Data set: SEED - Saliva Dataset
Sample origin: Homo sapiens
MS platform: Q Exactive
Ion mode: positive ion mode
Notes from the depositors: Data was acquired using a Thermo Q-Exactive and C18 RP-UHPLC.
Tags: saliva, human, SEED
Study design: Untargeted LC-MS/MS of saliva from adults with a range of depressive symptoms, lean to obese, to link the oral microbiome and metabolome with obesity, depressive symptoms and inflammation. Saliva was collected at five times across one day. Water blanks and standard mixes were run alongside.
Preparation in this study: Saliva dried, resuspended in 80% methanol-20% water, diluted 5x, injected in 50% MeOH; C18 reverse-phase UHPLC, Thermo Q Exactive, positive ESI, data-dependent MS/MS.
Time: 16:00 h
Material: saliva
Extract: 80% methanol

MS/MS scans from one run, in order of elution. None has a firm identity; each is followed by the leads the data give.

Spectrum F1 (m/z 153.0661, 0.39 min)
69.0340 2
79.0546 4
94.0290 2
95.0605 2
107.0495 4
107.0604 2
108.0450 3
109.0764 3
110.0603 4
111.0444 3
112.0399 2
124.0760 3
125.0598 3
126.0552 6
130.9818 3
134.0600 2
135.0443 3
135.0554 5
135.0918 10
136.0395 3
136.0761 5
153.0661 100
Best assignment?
Composition C7H9N2O2+; not identified further. Confidence 1.00.
Peak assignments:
  m/z 153.0661 C7H9N2O2+ precursor
  m/z 136.0395 C7H6NO2+ loss of NH3
  m/z 135.0554 C7H7N2O+ loss of H2O
  m/z 126.0552 C6H8NO2+ loss of HCN
  m/z 112.0399 C5H6NO2+ loss of C2H3N
  m/z 111.0444 C6H7O2+ loss of CH2N2
  m/z 110.0603 C6H8NO+ loss of HNCO
  m/z 109.0764 C6H9N2+ loss of CO2
  m/z 108.0450 C6H6NO+ loss of CH3NO
  m/z 107.0604 C6H7N2+ loss of CH2O2
  m/z 95.0605 C5H7N2+ loss of C2H2O2
  m/z 94.0290 C5H4NO+ loss of C2H5NO
  m/z 79.0546 C6H7+ loss of CH2N2O2
  m/z 69.0340 C4H5O+ loss of C3H4N2O

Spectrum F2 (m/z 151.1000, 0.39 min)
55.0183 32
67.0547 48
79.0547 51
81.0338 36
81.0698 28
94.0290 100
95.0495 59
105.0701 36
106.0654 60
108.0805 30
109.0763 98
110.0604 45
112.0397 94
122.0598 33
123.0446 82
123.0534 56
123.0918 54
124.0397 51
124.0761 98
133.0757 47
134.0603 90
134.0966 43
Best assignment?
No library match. Formula: undetermined. Fragments with one fitting formula: 134.0966 C9H12N+, 124.0761 C7H10NO+, 110.0604 C6H8NO+, 109.0763 C6H9N2+, 108.0805 C7H10N+, 106.0654 C7H8N+, 105.0701 C8H9+, 95.0495 C6H7O+, 81.0698 C6H9+, 81.0338 C5H5O+, 79.0547 C6H7+.

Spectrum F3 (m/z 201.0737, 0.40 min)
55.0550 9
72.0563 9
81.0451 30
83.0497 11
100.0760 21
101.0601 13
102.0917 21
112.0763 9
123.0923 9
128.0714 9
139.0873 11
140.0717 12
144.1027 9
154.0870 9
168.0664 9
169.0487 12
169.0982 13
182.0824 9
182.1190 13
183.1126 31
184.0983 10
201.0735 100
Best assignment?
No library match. Formula: undetermined. Losses from the precursor: CH4O to 169.0487. Fragments with one fitting formula: 128.0714 C6H10NO2+, 101.0601 C5H9O2+, 81.0451 C4H5N2+, 55.0550 C4H7+.

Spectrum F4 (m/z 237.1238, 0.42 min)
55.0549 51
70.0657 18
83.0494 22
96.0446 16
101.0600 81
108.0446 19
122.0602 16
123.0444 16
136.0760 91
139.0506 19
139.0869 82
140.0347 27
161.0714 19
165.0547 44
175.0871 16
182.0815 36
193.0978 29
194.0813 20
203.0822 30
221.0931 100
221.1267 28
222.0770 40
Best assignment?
Ion formula probably C12H17N2O3+. Confidence 0.59.
Peak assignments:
  m/z 221.0931 C11H13N2O3+ loss of CH4
  m/z 203.0822 C11H11N2O2+ loss of CH6O
  m/z 194.0813 C10H12NO3+ loss of C2H5N
  m/z 193.0978 C10H13N2O2+ loss of C2H4O
  m/z 182.0815 C9H12NO3+ loss of C3H5N
  m/z 175.0871 C10H11N2O+ loss of C2H6O2
  m/z 165.0547 C9H9O3+ loss of C3H8N2
  m/z 161.0714 C9H9N2O+ loss of C3H8O2
  m/z 140.0347 C6H6NO3+ loss of C6H11N
  m/z 139.0869 C7H11N2O+ loss of C5H6O2
  m/z 139.0506 C6H7N2O2+ loss of C6H10O
  m/z 136.0760 C8H10NO+
  m/z 123.0444 C7H7O2+
  m/z 122.0602 C7H8NO+
  m/z 108.0446 C6H6NO+
  m/z 101.0600 C5H9O2+
  m/z 96.0446 C5H6NO+
  m/z 83.0494 C5H7O+
  m/z 70.0657 C4H8N+
  m/z 55.0549 C4H7+

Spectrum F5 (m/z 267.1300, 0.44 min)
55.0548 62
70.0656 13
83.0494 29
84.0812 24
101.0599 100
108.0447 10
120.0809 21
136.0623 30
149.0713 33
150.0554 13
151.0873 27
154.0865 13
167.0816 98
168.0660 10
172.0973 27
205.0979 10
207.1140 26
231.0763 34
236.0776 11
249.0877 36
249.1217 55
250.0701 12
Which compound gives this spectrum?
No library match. Formula: undetermined. Fragments with one fitting formula: 151.0873 C8H11N2O+, 84.0812 C5H10N+, 83.0494 C5H7O+, 70.0656 C4H8N+, 55.0548 C4H7+.

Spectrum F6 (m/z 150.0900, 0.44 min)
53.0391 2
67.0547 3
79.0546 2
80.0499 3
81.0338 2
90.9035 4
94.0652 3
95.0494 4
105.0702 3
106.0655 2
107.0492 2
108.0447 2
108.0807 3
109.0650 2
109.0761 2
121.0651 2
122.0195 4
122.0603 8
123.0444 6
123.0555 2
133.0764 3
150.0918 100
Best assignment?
Likely formula C9H11NO ([M+H]+, ion C9H12NO+). Confidence 0.83.
Peak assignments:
  m/z 150.0918 C9H12NO+ precursor
  m/z 122.0603 C7H8NO+ loss of C2H4
  m/z 121.0651 C8H9O+ loss of CH3N
  m/z 109.0650 C7H9O+ loss of C2H3N
  m/z 108.0807 C7H10N+ loss of C2H2O
  m/z 108.0447 C6H6NO+ loss of C3H6
  m/z 107.0492 C7H7O+ loss of C2H5N
  m/z 106.0655 C7H8N+ loss of C2H4O
  m/z 105.0702 C8H9+ loss of CH3NO
  m/z 95.0494 C6H7O+ loss of C3H5N
  m/z 94.0652 C6H8N+ loss of C3H4O
  m/z 81.0338 C5H5O+ loss of C4H7N
  m/z 80.0499 C5H6N+ loss of C4H6O
  m/z 79.0546 C6H7+ loss of C3H5NO
  m/z 67.0547 C5H7+ loss of C4H5NO
  m/z 53.0391 C4H5+ loss of C5H7NO

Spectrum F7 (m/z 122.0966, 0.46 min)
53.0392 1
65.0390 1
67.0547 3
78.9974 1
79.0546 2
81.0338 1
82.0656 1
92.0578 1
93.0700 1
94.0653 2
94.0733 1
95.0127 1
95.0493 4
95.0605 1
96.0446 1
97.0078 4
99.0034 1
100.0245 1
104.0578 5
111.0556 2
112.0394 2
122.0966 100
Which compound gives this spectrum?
Ion formula probably C8H12N+.

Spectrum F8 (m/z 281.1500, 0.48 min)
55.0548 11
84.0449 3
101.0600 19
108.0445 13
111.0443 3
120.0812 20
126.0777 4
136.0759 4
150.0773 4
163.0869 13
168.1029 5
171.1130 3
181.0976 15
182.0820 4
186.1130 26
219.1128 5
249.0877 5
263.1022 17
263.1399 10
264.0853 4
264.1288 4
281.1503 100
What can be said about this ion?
Tentatively Val-Tyr, CC(C)C(N)C(=O)NC(Cc1ccc(O)cc1)C(=O)O or a related isomer (C14H20N2O4, [M+H]+). A better scan would help confirm this. Confidence 0.61.
Ranked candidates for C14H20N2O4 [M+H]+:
  0.18 Val-Tyr, CC(C)C(N)C(=O)NC(Cc1ccc(O)cc1)C(=O)O
  0.04 Tyrosyl-Valine, CC(C)C(NC(=O)C(N)Cc1ccc(O)cc1)C(=O)O
  0.78 something else
Peak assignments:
  m/z 281.1503 C14H21N2O4+ precursor
  m/z 263.1399 C14H19N2O3+ loss of H2O
  m/z 219.1128 C12H15N2O2+ loss of C2H6O2
  m/z 186.1130 C9H16NO3+ loss of C5H5NO
  m/z 182.0820 C9H12NO3+ loss of C5H9NO
  m/z 181.0976 C9H13N2O2+
  m/z 171.1130 C8H15N2O2+
  m/z 168.1029 C9H14NO2+
  m/z 163.0869 C9H11N2O+
  m/z 150.0773 C5H12NO4+
  m/z 136.0759 C8H10NO+
  m/z 120.0812 C8H10N+
  m/z 111.0443 C6H7O2+
  m/z 108.0445 C6H6NO+
  m/z 101.0600 C5H9O2+
  m/z 84.0449 C4H6NO+
  m/z 55.0548 C4H7+
